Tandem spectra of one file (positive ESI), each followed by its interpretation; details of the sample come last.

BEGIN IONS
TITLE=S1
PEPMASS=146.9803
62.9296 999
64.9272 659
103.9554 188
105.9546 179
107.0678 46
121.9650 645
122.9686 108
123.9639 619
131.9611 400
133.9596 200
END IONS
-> Likely inorganic or metal-containing ion. (p = 0.80). Retention time: 604 s.

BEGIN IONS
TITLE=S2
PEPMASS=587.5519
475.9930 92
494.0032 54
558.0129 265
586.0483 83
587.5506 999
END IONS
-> Best ion formula, uncertain: C36H72N2NaO2+. Another ion of the same compound would help confirm this. Retention time: 616 s.

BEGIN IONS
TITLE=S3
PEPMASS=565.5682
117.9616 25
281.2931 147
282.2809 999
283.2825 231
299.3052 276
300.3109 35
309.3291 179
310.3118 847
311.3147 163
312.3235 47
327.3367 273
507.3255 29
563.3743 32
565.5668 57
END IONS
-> Best ion formula, uncertain: C36H73N2O2+. The call may need more than this one scan. Retention time: 619 s.

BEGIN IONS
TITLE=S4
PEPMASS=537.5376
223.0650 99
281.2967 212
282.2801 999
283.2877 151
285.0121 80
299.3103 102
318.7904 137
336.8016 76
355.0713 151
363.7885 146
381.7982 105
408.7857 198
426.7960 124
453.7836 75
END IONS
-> Tentatively N-[2-(hexadecanoylamino)ethyl]hexadecanamide, CCCCCCCCCCCCCCCC(=O)NCCNC(=O)CCCCCCCCCCCCCCC or a related isomer (C34H68N2O2, [M+H]+). Retention time: 625 s.

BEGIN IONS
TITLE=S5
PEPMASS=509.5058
226.2180 168
227.2156 47
253.2637 100 C16H33N2+
254.2491 962
255.2517 170
256.2523 38
271.2742 246 C16H35N2O+
272.2808 35
281.2944 119 C18H37N2+
282.2792 999 C18H36NO+
283.2826 146
299.3053 158 C18H39N2O+
310.3099 136 C20H40NO+ (loss of C12H25NO)
509.5014 45 C32H65N2O2+ (precursor)
END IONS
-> [M+H]+ of C32H64N2O2; probably N-[2-(tetradecanoylamino)ethyl]hexadecanamide, CCCCCCCCCCCCCCCC(=O)NCCNC(=O)CCCCCCCCCCCCC or a near isomer. This scan alone may not settle the call. (p = 0.71). Retention time: 636 s.
Chance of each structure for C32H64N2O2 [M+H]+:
- N-[2-(tetradecanoylamino)ethyl]hexadecanamide, CCCCCCCCCCCCCCCC(=O)NCCNC(=O)CCCCCCCCCCCCC (71%)
- other (29%)

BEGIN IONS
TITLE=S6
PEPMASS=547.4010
193.0139 489 C9H5O5+
305.1384 999 C17H21O5+
306.1416 358
323.1487 100 C17H23O6+
494.0004 131
545.3601 110
545.4017 241
547.3933 117 C33H55O6+ (precursor)
END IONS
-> Likely formula C33H54O6 ([M+H]+, ion C33H55O6+). Class: Benzene and substituted derivatives. (p = 0.99). Retention time: 645 s.
Chance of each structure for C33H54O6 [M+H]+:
- Tris(2-ethylhexyl)trimellitate, CCCCC(CC)COC(=O)c1ccc(C(=O)OCC(CC)CCCC)c(C(=O)OCC(CC)CCCC)c1 (27%)
- trioctyl benzene-1,2,4-tricarboxylate, CCCCCCCCOC(=O)c1ccc(C(=O)OCCCCCCCC)c(C(=O)OCCCCCCCC)c1 (19%)
- tris(6-methylheptyl) benzene-1,2,4-tricarboxylate, CC(C)CCCCCOC(=O)c1ccc(C(=O)OCCCCCC(C)C)c(C(=O)OCCCCCC(C)C)c1 (5%)
- trioctan-2-yl benzene-1,2,4-tricarboxylate, CCCCCCC(C)OC(=O)c1ccc(C(=O)OC(C)CCCCCC)c(C(=O)OC(C)CCCCCC)c1 (4%)
- other (45%)

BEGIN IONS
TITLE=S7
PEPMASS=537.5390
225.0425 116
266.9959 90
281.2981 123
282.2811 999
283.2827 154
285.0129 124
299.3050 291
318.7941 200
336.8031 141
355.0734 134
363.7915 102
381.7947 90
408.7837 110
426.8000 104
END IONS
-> Ion formula C34H69N2O2+; adduct and structure open. Some main peaks are unassigned, so the spectrum may be mixed. Retention time: 647 s.

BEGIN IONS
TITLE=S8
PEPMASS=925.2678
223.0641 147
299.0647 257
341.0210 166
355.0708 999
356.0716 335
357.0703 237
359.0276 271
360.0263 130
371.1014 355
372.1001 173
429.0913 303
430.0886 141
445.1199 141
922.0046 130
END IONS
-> Likely siloxane background ion. (p = 0.95). Retention time: 651 s.

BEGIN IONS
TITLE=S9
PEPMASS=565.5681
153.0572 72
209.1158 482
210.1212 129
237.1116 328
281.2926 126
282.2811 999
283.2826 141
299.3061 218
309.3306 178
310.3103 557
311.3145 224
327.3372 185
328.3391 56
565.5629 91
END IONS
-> Ion formula C36H73N2O2+; adduct and structure open. This scan alone may not settle the call. Retention time: 655 s.

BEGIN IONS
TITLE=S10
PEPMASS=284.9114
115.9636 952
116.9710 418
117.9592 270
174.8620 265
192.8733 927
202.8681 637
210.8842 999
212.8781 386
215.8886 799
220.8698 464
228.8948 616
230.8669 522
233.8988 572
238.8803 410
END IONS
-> Likely inorganic or metal-containing ion. (p = 0.80). Retention time: 669 s.

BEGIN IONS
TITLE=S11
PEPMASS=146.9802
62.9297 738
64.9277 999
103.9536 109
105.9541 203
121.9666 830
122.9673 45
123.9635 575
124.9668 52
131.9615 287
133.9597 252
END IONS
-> Likely inorganic or metal-containing ion. (p = 0.80). Retention time: 670 s.

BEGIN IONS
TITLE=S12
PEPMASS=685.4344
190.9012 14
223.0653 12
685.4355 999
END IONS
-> Likely siloxane background ion. (p = 0.95). Retention time: 670 s.

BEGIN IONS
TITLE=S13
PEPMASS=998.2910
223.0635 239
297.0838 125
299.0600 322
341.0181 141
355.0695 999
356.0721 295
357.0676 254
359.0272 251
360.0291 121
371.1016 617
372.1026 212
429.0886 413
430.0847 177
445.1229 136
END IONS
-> Likely siloxane background ion. (p = 0.95). Retention time: 682 s.

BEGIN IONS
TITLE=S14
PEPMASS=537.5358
281.2954 162 C18H37N2+
282.2798 999 C18H36NO+
283.2836 215
284.2879 22
299.3060 175 C18H39N2O+
300.3092 42
537.5359 22 C34H69N2O2+ (precursor)
END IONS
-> Tentatively N-[2-(hexadecanoylamino)ethyl]hexadecanamide, CCCCCCCCCCCCCCCC(=O)NCCNC(=O)CCCCCCCCCCCCCCC or a related isomer (C34H68N2O2, [M+H]+). Class: Fatty Acyls. (p = 0.68). Retention time: 686 s.
Chance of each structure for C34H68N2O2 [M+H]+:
- N-[2-(hexadecanoylamino)ethyl]hexadecanamide, CCCCCCCCCCCCCCCC(=O)NCCNC(=O)CCCCCCCCCCCCCCC (68%)
- other (32%)

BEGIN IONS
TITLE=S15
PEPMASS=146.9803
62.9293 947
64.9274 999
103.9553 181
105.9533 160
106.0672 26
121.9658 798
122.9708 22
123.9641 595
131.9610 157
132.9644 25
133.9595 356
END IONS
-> Likely inorganic or metal-containing ion. (p = 0.80). Retention time: 696 s.

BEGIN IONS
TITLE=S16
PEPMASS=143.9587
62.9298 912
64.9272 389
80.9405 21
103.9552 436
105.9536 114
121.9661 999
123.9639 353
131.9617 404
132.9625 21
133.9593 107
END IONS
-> Likely inorganic or metal-containing ion. (p = 0.80). Retention time: 699 s.

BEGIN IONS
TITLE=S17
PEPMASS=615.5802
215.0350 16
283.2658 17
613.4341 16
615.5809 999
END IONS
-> Likely inorganic or metal-containing ion. This scan alone may not settle the call. (p = 0.78). Retention time: 705 s.

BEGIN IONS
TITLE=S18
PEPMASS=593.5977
133.9739 25
158.9636 30
190.9036 22
282.2833 35
309.3275 247 C20H41N2+
310.3109 999 C20H40NO+
311.3143 295
327.3381 228 C20H43N2O+
328.3380 55
338.3427 28
591.3951 25
591.4337 29
593.5947 83 C38H77N2O2+ (precursor)
END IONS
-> [M+H]+ of C38H76N2O2; probably CCCCCCCCCCCCCCCCCC(=O)NCCNC(=O)CCCCCCCCCCCCCCCCC or a near isomer. Class: Fatty Acyls. (p = 0.75). Retention time: 706 s.
Chance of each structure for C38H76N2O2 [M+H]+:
- CCCCCCCCCCCCCCCCCC(=O)NCCNC(=O)CCCCCCCCCCCCCCCCC (75%)
- other (25%)

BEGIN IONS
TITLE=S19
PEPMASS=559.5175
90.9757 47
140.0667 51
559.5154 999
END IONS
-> Likely inorganic or metal-containing ion. This scan alone may not settle the call. (p = 0.78). Retention time: 714 s.

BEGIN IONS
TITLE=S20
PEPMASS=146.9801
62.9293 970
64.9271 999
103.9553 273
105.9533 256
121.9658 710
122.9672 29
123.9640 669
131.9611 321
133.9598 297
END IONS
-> Likely inorganic or metal-containing ion. (p = 0.80). Retention time: 727 s.

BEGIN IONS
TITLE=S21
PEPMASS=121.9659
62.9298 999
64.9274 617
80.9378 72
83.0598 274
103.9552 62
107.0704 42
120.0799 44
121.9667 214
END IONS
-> Likely inorganic or metal-containing ion. (p = 0.80). Retention time: 728 s.

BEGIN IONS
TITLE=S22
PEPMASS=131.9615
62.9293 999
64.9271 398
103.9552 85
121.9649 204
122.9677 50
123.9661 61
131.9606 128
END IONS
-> Likely inorganic or metal-containing ion. (p = 0.80). Retention time: 728 s.

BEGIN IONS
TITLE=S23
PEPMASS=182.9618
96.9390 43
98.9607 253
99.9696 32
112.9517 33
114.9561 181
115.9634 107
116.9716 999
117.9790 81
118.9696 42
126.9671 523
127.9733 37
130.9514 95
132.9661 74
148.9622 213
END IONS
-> Likely inorganic or metal-containing ion. (p = 0.80). Retention time: 732 s.

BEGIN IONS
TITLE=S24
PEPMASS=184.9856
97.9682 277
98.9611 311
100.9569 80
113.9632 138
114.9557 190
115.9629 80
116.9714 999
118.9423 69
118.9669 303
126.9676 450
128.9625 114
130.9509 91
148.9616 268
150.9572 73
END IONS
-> Likely inorganic or metal-containing ion. (p = 0.80). Retention time: 734 s.

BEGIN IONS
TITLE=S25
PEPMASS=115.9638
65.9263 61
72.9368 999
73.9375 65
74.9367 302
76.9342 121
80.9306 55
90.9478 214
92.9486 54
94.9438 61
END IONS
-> Likely inorganic or metal-containing ion. (p = 0.80). Retention time: 735 s.

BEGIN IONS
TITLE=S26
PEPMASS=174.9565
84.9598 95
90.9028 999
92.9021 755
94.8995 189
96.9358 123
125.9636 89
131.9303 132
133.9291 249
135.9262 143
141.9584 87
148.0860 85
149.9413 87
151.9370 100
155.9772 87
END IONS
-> Likely inorganic or metal-containing ion. (p = 0.80). Retention time: 735 s.

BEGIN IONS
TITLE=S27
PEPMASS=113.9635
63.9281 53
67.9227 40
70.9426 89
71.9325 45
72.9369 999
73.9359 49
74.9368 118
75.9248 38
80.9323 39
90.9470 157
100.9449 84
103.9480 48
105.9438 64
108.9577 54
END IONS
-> Reads as iron adduct ion (FeC2H4NO+). (p = 0.97). Retention time: 736 s.

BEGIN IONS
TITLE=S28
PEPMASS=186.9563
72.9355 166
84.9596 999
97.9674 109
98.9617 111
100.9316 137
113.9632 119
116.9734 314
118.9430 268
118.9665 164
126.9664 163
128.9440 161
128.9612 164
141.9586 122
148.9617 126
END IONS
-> Likely inorganic or metal-containing ion. (p = 0.80). Retention time: 744 s.

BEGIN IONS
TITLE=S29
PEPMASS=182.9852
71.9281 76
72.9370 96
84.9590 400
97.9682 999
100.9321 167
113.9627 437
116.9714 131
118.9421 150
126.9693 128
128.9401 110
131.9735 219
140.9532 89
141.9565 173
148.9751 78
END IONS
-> Likely inorganic or metal-containing ion. (p = 0.80). Retention time: 744 s.

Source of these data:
Organism or sample type: Acinonyx jubatus
MS platform: maXis
Study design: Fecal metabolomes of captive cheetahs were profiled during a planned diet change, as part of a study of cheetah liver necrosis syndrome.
Material: feces
Treatment: beef-only diet
Method: C18 UHPLC, maXis Q-TOF, positive mode
Extract: 50% methanol
Study: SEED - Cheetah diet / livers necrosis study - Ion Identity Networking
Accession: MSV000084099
